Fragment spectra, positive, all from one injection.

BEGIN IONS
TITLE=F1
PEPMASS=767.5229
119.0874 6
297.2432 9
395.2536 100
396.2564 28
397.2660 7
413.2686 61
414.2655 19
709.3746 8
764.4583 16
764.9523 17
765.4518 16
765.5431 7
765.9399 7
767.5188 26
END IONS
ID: Ion formula probably C48H72NaO6+. A better scan would help confirm this. Elutes at 6.0 min.
Peak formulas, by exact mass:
  397.2660 C24H38NaO3+
  413.2686 C26H37O4+
  767.5188 C48H72NaO6+ precursor

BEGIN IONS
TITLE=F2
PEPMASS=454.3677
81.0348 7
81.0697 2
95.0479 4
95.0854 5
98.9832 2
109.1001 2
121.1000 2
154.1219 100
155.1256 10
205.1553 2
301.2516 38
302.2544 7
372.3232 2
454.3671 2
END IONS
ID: Ion formula probably C30H48NO2+. Elutes at 7.5 min.
Peak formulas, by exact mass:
  95.0479 C6H7O+
  95.0854 C7H11+
  154.1219 C9H16NO+
  301.2516 C21H33O+
  454.3671 C30H48NO2+ precursor

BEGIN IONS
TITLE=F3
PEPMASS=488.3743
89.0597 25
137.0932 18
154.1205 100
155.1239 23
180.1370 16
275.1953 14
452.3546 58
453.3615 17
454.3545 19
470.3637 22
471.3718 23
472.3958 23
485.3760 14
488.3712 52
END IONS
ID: Ion formula probably C30H50NO4+. Elutes at 7.6 min.

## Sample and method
Organism: Homo sapiens
Instrument: maXis
Study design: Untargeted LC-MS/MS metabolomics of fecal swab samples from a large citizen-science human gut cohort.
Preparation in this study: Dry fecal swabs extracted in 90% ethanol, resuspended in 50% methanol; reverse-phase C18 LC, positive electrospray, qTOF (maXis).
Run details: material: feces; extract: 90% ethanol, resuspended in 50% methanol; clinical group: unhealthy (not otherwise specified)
Project: AmericanGut3K dataset
Keywords: Fecal
